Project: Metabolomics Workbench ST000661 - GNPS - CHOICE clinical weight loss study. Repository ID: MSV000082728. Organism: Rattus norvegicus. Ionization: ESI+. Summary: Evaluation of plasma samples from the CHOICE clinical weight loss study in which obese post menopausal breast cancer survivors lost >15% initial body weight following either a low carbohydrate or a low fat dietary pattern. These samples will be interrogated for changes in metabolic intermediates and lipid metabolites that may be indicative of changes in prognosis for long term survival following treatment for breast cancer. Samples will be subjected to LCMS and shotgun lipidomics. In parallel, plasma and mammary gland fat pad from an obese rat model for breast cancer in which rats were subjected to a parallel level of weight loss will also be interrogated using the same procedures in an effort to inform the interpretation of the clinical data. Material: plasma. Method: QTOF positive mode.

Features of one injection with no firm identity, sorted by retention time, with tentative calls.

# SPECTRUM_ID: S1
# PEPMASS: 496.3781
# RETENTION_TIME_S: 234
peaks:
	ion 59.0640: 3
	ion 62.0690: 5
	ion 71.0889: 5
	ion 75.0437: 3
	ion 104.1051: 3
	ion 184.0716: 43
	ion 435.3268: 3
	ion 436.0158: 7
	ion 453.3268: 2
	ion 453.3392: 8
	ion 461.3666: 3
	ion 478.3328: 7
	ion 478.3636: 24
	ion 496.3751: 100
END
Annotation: Ion formula probably C25H55NO6P+. The call may need more than this one scan.

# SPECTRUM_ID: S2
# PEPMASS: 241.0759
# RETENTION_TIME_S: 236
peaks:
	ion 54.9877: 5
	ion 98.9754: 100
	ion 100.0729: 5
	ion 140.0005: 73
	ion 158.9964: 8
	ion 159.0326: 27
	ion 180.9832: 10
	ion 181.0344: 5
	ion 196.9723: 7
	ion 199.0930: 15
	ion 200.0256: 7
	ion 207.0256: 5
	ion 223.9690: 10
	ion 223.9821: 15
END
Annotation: Likely metal adduct ion.

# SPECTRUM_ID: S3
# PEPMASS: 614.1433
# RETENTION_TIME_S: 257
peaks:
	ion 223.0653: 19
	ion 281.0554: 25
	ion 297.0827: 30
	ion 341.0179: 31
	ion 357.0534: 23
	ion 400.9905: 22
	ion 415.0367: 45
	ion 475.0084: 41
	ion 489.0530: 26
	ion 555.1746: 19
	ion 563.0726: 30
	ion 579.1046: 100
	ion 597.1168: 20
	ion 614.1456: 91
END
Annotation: Neutral losses: NH3 to 597.1168, H2O + NH3 to 579.1046. No confident formula. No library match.

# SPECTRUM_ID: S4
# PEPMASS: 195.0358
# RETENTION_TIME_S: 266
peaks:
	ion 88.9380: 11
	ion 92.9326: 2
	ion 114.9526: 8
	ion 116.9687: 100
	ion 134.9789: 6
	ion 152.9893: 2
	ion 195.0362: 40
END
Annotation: Likely inorganic or metal-containing ion.

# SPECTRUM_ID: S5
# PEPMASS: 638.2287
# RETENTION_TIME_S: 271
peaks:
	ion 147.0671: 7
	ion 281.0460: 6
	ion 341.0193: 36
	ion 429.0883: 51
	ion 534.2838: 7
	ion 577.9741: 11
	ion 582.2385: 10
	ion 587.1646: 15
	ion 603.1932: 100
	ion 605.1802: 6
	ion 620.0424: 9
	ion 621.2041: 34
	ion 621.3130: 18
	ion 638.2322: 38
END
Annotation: Likely siloxane background ion.

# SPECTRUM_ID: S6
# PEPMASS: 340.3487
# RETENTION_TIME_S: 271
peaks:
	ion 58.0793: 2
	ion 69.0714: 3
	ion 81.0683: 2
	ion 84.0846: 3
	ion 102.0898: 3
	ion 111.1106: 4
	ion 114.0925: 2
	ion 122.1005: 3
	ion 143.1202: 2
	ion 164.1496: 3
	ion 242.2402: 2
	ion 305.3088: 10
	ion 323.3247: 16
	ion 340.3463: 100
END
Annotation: Ion formula probably C22H44NO+. What was isolated is the M+2 isotope of that ion.

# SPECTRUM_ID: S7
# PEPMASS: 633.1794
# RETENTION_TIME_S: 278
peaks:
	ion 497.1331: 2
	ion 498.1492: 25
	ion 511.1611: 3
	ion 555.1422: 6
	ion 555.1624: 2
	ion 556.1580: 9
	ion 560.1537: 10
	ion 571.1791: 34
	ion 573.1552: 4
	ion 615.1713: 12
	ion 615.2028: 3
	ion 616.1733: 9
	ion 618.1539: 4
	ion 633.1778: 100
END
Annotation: Neutral losses: H2O to 615.1713, C2H4O2 to 573.1552. No confident formula. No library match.

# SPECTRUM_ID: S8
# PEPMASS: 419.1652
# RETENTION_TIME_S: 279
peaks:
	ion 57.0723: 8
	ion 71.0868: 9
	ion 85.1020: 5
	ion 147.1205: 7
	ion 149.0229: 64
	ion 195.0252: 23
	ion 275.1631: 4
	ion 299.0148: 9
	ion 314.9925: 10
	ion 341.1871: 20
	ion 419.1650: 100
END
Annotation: Small ions: 85.1020 C6H13+. Candidate ion formulas, none certain: C21H27N2O5S+ 0.08. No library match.

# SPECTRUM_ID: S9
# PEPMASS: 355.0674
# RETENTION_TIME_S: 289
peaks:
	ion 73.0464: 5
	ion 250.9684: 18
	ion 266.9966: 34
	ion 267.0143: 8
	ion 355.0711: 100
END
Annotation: Likely siloxane background ion.

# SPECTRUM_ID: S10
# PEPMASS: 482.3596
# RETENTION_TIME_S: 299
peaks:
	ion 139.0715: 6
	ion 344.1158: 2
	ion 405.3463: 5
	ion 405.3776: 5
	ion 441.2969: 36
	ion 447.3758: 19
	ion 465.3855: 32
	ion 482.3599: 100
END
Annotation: Ion formula probably C29H49NNaO3+. This ion alone may not settle the call.

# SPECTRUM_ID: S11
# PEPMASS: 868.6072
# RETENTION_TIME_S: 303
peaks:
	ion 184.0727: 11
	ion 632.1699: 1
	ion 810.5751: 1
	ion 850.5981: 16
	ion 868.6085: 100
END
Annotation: Ion formula probably C48H87NO10P+. Likely class: Glycerophospholipids.
Peaks:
184.0727 = C5H15NO4P+
850.5981 = C48H85NO9P+ (loss of H2O)
868.6085 = C48H87NO10P+ (precursor)

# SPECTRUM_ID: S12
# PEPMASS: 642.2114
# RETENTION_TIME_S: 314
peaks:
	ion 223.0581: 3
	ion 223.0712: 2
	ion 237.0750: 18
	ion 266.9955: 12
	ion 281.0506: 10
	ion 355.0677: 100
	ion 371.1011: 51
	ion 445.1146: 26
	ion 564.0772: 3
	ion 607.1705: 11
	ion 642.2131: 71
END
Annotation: Likely siloxane background ion.

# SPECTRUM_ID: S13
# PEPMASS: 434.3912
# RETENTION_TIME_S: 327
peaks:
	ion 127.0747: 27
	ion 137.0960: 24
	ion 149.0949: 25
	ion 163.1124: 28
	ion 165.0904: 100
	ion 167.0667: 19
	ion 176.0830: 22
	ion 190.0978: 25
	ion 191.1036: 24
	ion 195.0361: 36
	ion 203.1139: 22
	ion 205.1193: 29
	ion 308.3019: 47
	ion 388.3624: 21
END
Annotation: Small ions: 163.1124 C11H15O+. No confident formula. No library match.

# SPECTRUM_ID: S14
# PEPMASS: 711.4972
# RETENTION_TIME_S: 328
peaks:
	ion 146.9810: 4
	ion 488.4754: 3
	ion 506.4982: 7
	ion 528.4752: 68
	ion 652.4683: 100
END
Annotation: Ion formula probably C40H72O8P+. This ion alone may not settle the call.

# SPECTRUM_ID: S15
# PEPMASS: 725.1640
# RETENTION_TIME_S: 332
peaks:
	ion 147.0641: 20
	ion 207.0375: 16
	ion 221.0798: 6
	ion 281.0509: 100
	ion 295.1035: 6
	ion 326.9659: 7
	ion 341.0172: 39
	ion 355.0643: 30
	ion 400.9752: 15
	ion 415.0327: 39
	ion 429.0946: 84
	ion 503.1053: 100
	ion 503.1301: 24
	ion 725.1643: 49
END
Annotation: Likely siloxane background ion.

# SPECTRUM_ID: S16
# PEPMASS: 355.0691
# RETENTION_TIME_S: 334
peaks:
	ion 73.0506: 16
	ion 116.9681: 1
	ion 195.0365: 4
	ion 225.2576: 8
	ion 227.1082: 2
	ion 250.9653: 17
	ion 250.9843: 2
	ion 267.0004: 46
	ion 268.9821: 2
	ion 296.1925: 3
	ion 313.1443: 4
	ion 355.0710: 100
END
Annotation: Likely siloxane background ion.

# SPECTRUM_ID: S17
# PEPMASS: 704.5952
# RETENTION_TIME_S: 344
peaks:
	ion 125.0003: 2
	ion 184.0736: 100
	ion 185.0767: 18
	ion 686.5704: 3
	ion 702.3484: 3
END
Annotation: Ion formula probably C40H83NO6P+.
Peaks:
184.0736 = C5H15NO4P+

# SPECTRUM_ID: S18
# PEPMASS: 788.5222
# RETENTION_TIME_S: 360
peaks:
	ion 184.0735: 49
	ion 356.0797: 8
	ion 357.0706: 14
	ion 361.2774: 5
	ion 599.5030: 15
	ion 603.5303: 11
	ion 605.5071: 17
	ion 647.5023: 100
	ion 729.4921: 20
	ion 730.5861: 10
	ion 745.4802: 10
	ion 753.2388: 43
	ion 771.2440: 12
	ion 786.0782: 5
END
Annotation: The ion is C45H75NO8P+.

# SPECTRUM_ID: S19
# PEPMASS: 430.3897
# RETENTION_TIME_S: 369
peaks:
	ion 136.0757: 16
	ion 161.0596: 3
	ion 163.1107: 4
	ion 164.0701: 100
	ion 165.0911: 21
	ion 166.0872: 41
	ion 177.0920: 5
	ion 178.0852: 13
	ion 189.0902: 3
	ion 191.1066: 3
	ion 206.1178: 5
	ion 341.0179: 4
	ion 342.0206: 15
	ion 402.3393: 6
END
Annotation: Candidate ion formulas, none certain: C25H52NO4+ 0.69. Under C25H52NO4+: assigned ions: 165.0911 C10H13O2+, 136.0757 C8H10NO+. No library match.

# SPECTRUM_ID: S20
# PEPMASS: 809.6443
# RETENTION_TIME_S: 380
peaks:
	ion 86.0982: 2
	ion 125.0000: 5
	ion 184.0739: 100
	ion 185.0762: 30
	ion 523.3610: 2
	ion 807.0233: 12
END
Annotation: A weak lead: SM 42:5;O2, C47H87N2O6P, [M+H]+. What was isolated is the M+2 isotope of that ion.

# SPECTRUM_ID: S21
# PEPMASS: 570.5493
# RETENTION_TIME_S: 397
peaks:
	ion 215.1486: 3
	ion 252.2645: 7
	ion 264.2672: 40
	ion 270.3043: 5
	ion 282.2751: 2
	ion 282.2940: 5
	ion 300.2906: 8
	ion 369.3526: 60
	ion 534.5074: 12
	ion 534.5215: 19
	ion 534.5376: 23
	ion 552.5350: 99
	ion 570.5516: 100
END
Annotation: Candidate ion formulas, none certain: C35H72NO4+ 0.83. If right, neutral C35H71NO4, [M+H]+. Under C35H72NO4+: assigned ions: 552.5350 C35H70NO3+, 534.5215 C35H68NO2+, 300.2906 C18H38NO2+, 264.2672 C18H34N+. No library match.

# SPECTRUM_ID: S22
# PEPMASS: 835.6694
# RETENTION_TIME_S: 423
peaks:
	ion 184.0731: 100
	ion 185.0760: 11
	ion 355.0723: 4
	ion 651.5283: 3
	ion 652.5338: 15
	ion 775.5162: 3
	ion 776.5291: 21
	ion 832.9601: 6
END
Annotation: Likely the lipid SM 44:5;O2 (C49H91N2O6P, [M+H]+).
Peaks:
184.0731 = C5H15NO4P+
652.5338 = C38H73N2O4P+•

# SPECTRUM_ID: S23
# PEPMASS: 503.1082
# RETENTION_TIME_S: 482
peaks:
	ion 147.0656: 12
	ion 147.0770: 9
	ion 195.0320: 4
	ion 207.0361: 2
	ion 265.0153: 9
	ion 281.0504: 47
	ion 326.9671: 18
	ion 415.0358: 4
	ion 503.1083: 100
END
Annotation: Likely siloxane background ion.

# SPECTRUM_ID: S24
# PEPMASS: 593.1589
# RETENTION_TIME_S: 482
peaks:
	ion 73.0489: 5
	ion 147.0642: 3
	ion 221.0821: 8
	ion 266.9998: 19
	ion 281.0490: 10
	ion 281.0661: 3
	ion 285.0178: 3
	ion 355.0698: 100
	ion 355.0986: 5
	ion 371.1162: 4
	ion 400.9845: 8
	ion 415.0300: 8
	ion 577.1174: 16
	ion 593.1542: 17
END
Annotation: Likely siloxane background ion.

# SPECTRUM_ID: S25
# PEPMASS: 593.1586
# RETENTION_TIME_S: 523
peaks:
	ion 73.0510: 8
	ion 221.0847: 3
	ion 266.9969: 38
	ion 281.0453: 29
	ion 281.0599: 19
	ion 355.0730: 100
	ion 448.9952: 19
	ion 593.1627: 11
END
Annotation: Likely siloxane background ion.

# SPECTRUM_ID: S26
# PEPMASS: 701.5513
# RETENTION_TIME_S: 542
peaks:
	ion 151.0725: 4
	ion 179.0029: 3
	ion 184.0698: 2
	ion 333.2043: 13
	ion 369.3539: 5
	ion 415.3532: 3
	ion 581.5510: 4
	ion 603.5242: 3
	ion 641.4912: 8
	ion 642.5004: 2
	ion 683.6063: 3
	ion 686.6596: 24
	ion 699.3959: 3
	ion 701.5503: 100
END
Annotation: Ion formula probably C45H74NaO4+. This ion alone may not settle the call.

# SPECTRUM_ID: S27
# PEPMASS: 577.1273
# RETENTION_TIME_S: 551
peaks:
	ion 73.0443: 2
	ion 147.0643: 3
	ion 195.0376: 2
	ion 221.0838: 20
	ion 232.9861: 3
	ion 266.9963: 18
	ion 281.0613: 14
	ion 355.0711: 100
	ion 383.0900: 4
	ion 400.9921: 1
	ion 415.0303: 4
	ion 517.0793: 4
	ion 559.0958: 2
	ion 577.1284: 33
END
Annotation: Likely siloxane background ion.

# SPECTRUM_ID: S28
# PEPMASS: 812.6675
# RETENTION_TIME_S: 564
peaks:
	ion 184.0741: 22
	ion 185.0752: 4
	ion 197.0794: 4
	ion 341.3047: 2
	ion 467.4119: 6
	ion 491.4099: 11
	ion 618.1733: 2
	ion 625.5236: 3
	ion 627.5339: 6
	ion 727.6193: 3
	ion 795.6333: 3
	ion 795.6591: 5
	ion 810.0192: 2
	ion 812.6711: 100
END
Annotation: Likely the lipid SM 41:4;O2 (C46H87N2O6P, [M+NH4]+).
Peaks:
184.0741 = C5H15NO4P+
197.0794 = C8H11N3O3+•
341.3047 = C21H41O3+
795.6333 = C46H88N2O6P+ (loss of NH3)
795.6591 = C46H90N3O5P+•
812.6711 = C46H91N3O6P+ (precursor)

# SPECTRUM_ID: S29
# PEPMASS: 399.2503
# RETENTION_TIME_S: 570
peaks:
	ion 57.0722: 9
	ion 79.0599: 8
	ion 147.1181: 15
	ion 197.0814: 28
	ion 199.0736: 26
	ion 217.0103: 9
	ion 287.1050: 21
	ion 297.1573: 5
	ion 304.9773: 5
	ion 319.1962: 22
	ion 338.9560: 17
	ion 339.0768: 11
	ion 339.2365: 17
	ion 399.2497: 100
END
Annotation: Likely Tri(butoxyethyl)phosphate, CCCCOCCOP(=O)(OCCOCCCC)OCCOCCCC or a close isomer (C18H39O7P, [M+H]+).
